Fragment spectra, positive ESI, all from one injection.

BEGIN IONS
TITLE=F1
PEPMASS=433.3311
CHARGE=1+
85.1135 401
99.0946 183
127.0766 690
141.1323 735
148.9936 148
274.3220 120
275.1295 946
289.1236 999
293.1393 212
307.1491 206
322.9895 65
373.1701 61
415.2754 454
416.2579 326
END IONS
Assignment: Best ion formula, uncertain: C27H45O4+. This scan alone may not settle the call. Much of the strong signal is not assigned to this ion. Observed at 14.9 min.

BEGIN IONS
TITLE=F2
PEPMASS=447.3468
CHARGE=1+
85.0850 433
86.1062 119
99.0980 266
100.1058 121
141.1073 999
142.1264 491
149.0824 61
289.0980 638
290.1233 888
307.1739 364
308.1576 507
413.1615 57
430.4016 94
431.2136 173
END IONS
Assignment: Best ion formula, uncertain: C28H47O4+. This scan alone may not settle the call. Much of the strong signal is not assigned to this ion. Observed at 15.3 min.

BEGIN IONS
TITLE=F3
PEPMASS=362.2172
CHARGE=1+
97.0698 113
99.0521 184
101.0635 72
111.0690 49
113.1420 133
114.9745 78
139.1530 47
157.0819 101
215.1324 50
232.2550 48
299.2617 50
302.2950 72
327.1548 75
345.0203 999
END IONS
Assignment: Composition C17H32NO7+; not identified further. This scan alone may not settle the call. Observed at 15.0 min.

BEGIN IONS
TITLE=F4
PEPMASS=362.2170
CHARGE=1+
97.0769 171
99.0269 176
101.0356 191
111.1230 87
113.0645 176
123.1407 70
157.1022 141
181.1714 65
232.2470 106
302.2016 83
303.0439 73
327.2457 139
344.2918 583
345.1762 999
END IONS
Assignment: Composition C17H32NO7+; not identified further. This scan alone may not settle the call. Observed at 15.8 min.

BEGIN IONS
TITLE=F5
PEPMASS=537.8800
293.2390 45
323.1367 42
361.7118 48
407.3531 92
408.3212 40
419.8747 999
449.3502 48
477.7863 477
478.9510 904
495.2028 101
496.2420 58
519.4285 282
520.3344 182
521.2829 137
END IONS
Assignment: Reads as inorganic or metal-containing ion. This scan alone may not settle the call. Observed at 14.2 min.

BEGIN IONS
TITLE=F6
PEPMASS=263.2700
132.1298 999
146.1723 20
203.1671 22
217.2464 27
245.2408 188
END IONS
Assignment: Best ion formula, uncertain: C14H35N2O2+. This scan alone may not settle the call. Much of the strong signal is not assigned to this ion. Observed at 15.7 min.

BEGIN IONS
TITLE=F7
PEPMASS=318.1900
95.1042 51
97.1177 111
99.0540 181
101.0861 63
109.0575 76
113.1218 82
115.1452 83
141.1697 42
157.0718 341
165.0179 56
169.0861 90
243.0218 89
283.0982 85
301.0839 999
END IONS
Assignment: Composition C15H28NO6+; not identified further. This scan alone may not settle the call. Much of the strong signal is not assigned to this ion. Observed at 14.0 min.

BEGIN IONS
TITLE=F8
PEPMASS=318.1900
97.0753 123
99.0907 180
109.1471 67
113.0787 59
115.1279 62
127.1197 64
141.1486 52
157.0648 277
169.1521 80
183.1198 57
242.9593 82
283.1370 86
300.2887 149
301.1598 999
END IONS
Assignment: Composition C15H28NO6+; not identified further. This scan alone may not settle the call. Observed at 14.7 min.

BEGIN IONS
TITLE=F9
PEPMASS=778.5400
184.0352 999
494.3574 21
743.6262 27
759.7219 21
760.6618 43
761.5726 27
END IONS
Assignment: Best ion formula, uncertain: C44H77NO8P+. This scan alone may not settle the call. Observed at 15.5 min.

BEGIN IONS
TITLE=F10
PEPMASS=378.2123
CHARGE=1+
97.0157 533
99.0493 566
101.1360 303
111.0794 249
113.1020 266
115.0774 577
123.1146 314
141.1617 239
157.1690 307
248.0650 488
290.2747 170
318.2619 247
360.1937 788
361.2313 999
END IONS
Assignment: Unassigned. Observed at 15.0 min.

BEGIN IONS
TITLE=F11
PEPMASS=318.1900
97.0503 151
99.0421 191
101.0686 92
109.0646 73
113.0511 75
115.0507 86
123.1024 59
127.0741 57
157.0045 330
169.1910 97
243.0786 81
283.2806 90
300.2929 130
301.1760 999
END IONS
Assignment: Composition C15H28NO6+; not identified further. This scan alone may not settle the call. Much of the strong signal is not assigned to this ion. Observed at 15.3 min.

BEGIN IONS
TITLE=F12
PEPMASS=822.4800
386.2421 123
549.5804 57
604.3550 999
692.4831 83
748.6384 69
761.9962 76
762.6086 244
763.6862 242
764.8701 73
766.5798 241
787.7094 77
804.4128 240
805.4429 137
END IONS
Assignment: [M+K]+ of C48H69N3O6; a weak lead is Irganox 3114, CC(C)(C)c1cc(Cn2c(=O)n(Cc3cc(C(C)(C)C)c(O)c(C(C)(C)C)c3)c(=O)n(Cc3cc(C(C)(C)C)c(O)c(C(C)(C)C)c3)c2=O)cc(C(C)(C)C)c1O or something close to it. Another ion of the same compound would help confirm this. Observed at 14.6 min.

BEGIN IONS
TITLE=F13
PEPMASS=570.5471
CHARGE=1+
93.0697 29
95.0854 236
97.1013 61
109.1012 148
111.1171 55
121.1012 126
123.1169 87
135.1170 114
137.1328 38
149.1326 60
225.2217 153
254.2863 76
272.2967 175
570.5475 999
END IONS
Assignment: Small ions: 121.1012 C9H13+, 109.1012 C8H13+, 95.0854 C7H11+. Observed at 15.6 min.

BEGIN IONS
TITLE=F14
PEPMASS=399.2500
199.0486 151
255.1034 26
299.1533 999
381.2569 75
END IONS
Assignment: Composition C18H40O7P+; not identified further. This scan alone may not settle the call. Much of the strong signal is not assigned to this ion. Observed at 14.9 min.

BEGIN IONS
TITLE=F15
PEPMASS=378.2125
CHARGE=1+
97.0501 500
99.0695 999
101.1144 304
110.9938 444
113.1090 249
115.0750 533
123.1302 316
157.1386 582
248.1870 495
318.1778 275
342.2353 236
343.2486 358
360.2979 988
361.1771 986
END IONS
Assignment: Mass differences fit HCl to 342.2353. Observed at 13.9 min.

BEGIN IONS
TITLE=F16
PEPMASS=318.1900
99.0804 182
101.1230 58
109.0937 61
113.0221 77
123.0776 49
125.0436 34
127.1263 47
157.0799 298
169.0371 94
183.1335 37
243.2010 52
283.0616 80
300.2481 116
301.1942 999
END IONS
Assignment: Composition C15H28NO6+; not identified further. This scan alone may not settle the call. Much of the strong signal is not assigned to this ion. Observed at 15.7 min.

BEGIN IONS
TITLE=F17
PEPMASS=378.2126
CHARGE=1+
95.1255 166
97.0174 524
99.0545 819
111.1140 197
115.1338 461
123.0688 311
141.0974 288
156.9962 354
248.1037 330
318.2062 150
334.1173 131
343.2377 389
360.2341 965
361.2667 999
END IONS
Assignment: No confident match or formula. Observed at 14.4 min.

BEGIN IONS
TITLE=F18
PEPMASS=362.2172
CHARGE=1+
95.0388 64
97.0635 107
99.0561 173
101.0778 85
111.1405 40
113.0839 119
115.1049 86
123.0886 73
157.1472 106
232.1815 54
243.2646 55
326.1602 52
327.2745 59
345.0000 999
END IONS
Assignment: Composition C17H32NO7+; not identified further. This scan alone may not settle the call. Observed at 14.1 min.

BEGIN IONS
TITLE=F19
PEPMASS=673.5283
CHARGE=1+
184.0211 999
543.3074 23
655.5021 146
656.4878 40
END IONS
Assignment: Composition C37H74N2O6P+; not identified further. This scan alone may not settle the call. Much of the strong signal is not assigned to this ion. Observed at 14.2 min.

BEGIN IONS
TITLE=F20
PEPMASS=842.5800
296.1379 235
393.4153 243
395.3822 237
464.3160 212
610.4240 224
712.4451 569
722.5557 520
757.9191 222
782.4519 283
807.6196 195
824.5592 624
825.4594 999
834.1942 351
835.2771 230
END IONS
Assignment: Best ion formula, uncertain: C50H76N5O6+. Another ion of the same compound would help confirm this. Observed at 14.7 min.

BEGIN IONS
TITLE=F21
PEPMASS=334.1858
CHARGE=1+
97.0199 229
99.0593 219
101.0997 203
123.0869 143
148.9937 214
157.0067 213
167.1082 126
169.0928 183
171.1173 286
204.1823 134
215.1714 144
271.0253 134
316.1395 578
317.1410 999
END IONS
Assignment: Small ions: 171.1173 C13H15+. Observed at 15.2 min.

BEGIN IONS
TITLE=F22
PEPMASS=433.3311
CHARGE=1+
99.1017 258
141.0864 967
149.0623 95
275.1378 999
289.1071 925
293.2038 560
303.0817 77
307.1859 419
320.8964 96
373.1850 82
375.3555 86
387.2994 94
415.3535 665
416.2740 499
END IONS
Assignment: Best ion formula, uncertain: C27H45O4+. This scan alone may not settle the call. Much of the strong signal is not assigned to this ion. Observed at 14.3 min.

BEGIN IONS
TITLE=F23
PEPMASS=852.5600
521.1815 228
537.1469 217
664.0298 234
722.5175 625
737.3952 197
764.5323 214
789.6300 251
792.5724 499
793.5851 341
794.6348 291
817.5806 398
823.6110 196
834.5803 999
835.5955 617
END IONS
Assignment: Best ion formula, uncertain: C43H83NO13P+. Another ion of the same compound would help confirm this. Observed at 15.3 min.

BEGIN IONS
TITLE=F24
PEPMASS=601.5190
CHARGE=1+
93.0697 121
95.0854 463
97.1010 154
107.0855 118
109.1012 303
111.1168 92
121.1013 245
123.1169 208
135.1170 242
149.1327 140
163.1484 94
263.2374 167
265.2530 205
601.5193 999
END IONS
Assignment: C39H69O4+; most likely C39H70O5 as [M+H-H2O]+. No structure assigned. Observed at 15.5 min.

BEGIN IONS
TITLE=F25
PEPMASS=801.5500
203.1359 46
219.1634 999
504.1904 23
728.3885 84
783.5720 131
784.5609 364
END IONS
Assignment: Best ion formula, uncertain: C48H73N4O6+. This scan alone may not settle the call. Observed at 14.7 min.

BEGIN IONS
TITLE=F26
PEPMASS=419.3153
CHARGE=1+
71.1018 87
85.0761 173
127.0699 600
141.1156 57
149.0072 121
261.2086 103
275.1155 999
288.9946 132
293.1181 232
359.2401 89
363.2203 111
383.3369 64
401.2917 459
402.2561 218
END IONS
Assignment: Best ion formula, uncertain: C26H43O4+. This scan alone may not settle the call. Much of the strong signal is not assigned to this ion. Observed at 13.9 min.

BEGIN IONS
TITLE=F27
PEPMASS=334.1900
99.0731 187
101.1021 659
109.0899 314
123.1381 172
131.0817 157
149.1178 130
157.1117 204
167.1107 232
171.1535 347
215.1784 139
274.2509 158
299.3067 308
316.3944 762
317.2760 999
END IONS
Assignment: Small ions: 149.1178 C7H17O3+, 131.0817 C5H11N2O2+. Observed at 14.7 min.

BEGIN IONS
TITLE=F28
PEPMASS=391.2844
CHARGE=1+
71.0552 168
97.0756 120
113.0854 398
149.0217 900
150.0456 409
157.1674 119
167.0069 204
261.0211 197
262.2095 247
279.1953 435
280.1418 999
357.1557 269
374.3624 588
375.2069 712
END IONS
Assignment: Best ion formula, uncertain: C24H39O4+. Much of the strong signal is not assigned to this ion. Observed at 14.4 min.

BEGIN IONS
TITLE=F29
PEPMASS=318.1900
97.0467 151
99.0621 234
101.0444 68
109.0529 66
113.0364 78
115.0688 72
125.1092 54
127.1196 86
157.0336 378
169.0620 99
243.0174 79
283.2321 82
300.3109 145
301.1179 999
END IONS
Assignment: Composition C15H28NO6+; not identified further. This scan alone may not settle the call. Much of the strong signal is not assigned to this ion. Observed at 14.4 min.

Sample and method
Source: Homo sapiens
Acquired on: LTQ Velos ETD
Method: LC-MS/MS lipidomics, positive mode
Material: blood plasma
Clinical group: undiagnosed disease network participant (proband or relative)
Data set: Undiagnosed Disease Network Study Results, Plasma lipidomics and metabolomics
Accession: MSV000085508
